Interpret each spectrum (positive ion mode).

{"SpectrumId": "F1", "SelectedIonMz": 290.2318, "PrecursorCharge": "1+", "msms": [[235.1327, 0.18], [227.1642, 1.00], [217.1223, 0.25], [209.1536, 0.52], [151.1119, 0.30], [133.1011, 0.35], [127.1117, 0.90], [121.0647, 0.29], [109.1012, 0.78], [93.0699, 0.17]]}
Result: Ion C15H32NO4+, likely [M+NH4]+ of C15H28O4; structure open. Retention 2.5 min.
Fragment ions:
- m/z 227.1642 C13H23O3+ loss of C2H9NO
- m/z 209.1536 C13H21O2+ loss of C2H11NO2
- m/z 151.1119 C10H15O+
- m/z 133.1011 C10H13+
- m/z 127.1117 C8H15O+
- m/z 121.0647 C8H9O+
- m/z 109.1012 C8H13+
- m/z 93.0699 C7H9+

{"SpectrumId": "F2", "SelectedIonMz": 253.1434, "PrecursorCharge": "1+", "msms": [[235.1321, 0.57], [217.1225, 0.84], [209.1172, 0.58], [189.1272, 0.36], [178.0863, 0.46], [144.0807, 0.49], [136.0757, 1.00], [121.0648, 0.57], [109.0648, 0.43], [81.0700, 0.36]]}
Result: Ion formula probably C14H21O4+. Retention 2.5 min.
Fragment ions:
- m/z 235.1321 C14H19O3+ loss of H2O
- m/z 217.1225 C14H17O2+ loss of 2 H2O
- m/z 209.1172 C12H17O3+ loss of C2H4O
- m/z 189.1272 C13H17O+ loss of CH2O2 + H2O
- m/z 121.0648 C8H9O+
- m/z 109.0648 C7H9O+
- m/z 81.0700 C6H9+

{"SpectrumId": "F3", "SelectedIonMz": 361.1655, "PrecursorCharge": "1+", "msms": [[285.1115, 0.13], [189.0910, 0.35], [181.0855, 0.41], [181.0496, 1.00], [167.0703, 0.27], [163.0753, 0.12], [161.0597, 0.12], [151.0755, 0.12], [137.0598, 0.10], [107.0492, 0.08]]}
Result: Ion C20H25O6+, likely [M+H]+ of C20H24O6; structure open. Retention 2.5 min.
Fragment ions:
- m/z 285.1115 C17H17O4+ loss of C3H8O2
- m/z 189.0910 C12H13O2+
- m/z 181.0855 C10H13O3+
- m/z 181.0496 C9H9O4+
- m/z 167.0703 C9H11O3+
- m/z 163.0753 C10H11O2+
- m/z 161.0597 C10H9O2+
- m/z 151.0755 C9H11O2+
- m/z 137.0598 C8H9O2+
- m/z 107.0492 C7H7O+

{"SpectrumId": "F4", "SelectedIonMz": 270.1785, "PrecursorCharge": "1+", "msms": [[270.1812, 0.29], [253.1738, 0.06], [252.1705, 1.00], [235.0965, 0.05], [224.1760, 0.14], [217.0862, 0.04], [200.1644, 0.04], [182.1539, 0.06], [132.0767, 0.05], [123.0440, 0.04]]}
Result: Ion C13H24N3O3+, likely [M+H]+ of C13H23N3O3; structure open. Retention 2.5 min.
Fragment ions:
- m/z 270.1812 C13H24N3O3+ precursor
- m/z 252.1705 C13H22N3O2+ loss of H2O
- m/z 224.1760 C12H22N3O+ loss of CH2O2
- m/z 182.1539 C11H20NO+ loss of C2H4N2O2
- m/z 132.0767 C4H10N3O2+

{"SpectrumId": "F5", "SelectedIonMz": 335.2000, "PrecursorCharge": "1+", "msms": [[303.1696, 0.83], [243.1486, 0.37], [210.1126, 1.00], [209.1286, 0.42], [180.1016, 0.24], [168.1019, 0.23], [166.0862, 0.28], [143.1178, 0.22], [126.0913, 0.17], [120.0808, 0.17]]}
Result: Low-mass fragments fit 120.0808 C8H10N+. Retention 2.6 min.

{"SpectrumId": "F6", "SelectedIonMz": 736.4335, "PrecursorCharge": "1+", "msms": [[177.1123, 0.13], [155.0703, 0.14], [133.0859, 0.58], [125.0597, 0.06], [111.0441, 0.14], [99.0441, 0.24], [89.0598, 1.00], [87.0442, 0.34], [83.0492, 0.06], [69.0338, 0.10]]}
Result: Ion C32H66NO17+, likely [M+NH4]+ of C32H62O17; structure open. Retention 2.6 min.
Chance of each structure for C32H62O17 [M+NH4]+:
- OCCOCCOCCOCCOCCOCCOCCOC1COC2C(OCCOCCOCCOCCOCCOCCO)COC12 (in silico) 0.12
- not listed 0.88
Fragment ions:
- m/z 177.1123 C8H17O4+
- m/z 155.0703 C8H11O3+
- m/z 133.0859 C6H13O3+
- m/z 125.0597 C7H9O2+
- m/z 111.0441 C6H7O2+
- m/z 99.0441 C5H7O2+
- m/z 89.0598 C4H9O2+
- m/z 87.0442 C4H7O2+
- m/z 83.0492 C5H7O+
- m/z 69.0338 C4H5O+

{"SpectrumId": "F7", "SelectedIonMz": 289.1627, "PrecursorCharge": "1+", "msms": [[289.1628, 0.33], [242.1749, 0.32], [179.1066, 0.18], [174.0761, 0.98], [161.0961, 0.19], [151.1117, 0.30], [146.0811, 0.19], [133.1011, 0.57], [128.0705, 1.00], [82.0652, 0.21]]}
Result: The ion is C14H25O6+. A better scan would help confirm this. Some main peaks are unassigned, so the spectrum may be mixed. Retention 2.6 min.

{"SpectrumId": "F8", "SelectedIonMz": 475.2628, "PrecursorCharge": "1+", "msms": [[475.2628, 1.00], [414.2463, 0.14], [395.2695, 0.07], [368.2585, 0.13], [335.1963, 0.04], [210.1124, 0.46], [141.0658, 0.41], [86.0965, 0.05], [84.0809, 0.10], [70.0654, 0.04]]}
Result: Ranked ion formulas (unconfirmed): C22H39N2O9+ (score 0.53, explains 97%); C26H39N2O4S+ (score 0.45, explains 100%). If right, neutral C22H38N2O9, [M+H]+. Assuming C22H39N2O9+: peaks explained: 414.2463 C21H36NO7+, 210.1124 C11H16NO3+, 141.0658 C6H9N2O2+, 86.0965 C5H12N+, 84.0809 C5H10N+, 70.0654 C4H8N+. Retention 2.6 min.

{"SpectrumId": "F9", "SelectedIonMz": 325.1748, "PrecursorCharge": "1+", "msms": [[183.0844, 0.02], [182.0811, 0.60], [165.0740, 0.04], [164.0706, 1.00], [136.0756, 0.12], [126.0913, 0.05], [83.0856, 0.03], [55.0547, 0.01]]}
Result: Ion formula probably C16H25N2O5+. Another ion of the same compound would help confirm this. Retention 2.6 min.
Fragment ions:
- m/z 182.0811 C9H12NO3+
- m/z 164.0706 C9H10NO2+
- m/z 136.0756 C8H10NO+
- m/z 126.0913 C7H12NO+

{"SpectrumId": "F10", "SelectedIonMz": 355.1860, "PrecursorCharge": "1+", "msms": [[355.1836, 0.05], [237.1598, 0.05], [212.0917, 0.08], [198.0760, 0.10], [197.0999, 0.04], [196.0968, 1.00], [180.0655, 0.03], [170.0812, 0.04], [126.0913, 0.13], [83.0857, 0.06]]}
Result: Low-mass fragments fit 83.0857 C6H11+. Ranked ion formulas (unconfirmed): C17H27N2O6+ (score 0.36, explains 95%). Retention 2.6 min.

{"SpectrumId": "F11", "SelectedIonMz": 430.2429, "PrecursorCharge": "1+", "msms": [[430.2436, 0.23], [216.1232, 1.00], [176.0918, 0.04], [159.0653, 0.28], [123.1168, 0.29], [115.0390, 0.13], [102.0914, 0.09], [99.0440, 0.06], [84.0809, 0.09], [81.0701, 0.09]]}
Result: [M+H]+ of C21H35NO8, probably COC(=O)CCC(=O)OCCN1C(C)(C)CC(OC(=O)CCC(=O)OC)CC1(C)C. Retention 2.6 min.
Chance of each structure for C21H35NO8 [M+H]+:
- COC(=O)CCC(=O)OCCN1C(C)(C)CC(OC(=O)CCC(=O)OC)CC1(C)C 0.78
- not listed 0.22
Fragment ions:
- m/z 430.2436 C21H36NO8+ precursor
- m/z 216.1232 C10H18NO4+
- m/z 176.0918 C7H14NO4+
- m/z 159.0653 C7H11O4+ (*CCOC(=O)CCC(=O)OC)
- m/z 123.1168 C9H15+
- m/z 115.0390 C5H7O3+ (*C(=O)CCC(=O)OC)
- m/z 102.0914 C5H12NO+
- m/z 99.0440 C5H7O2+
- m/z 84.0809 C5H10N+ tetrahydropyridinium (piperidine type)
- m/z 81.0701 C6H9+

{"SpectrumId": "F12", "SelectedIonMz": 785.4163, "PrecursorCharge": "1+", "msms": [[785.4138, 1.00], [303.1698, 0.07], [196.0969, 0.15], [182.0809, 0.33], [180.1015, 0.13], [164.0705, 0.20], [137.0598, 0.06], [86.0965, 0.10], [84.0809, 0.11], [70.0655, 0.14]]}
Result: Low-mass fragments fit 86.0965 C5H12N+, 84.0809 C5H10N+, 70.0655 C4H8N+. Retention 2.6 min.

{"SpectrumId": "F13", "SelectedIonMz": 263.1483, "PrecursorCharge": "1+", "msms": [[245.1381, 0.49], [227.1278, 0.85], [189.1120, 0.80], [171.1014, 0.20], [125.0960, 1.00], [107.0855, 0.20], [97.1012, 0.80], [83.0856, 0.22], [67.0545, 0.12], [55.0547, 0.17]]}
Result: Likely the lipid MG 9:1;O2 (C12H22O6, [M+H]+). Retention 2.6 min.
Fragment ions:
- m/z 245.1381 C12H21O5+ loss of H2O
- m/z 227.1278 C12H19O4+ loss of 2 H2O
- m/z 189.1120 C9H17O4+ loss of C3H6O2
- m/z 171.1014 C9H15O3+ loss of C3H8O3
- m/z 107.0855 C8H11+
- m/z 97.1012 C7H13+
- m/z 83.0856 C6H11+
- m/z 67.0545 C5H7+
- m/z 55.0547 C4H7+

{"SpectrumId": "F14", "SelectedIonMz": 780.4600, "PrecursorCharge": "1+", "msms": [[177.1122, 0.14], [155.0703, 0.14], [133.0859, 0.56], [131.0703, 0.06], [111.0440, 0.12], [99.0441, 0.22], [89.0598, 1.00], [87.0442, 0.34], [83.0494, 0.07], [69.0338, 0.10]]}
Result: Low-mass fragments fit 89.0598 C4H9O2+, 87.0442 C4H7O2+. Retention 2.6 min.

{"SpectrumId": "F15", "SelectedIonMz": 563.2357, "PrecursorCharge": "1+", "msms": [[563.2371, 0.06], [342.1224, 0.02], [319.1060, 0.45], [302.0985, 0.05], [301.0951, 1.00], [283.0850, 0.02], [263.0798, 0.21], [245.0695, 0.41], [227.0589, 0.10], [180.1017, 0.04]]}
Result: Ranked ion formulas (unconfirmed): C29H36N2NaO8+ (score 0.11, explains 100%). Retention 2.6 min.

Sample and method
Sample origin: Homo sapiens
Acquired on: Q Exactive
Preparation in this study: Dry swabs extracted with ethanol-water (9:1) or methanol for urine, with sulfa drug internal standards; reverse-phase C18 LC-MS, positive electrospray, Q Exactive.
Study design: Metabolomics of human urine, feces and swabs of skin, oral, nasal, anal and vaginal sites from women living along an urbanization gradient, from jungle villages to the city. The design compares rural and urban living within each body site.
Sample metadata: extract: ethanol-water (9:1); material: feces; method: C18 positive ESI, Q Exactive; clinical group: healthy
Dataset: Amerindians UrbanizationGradient
Tags: feces, urine, skin, urban
MassIVE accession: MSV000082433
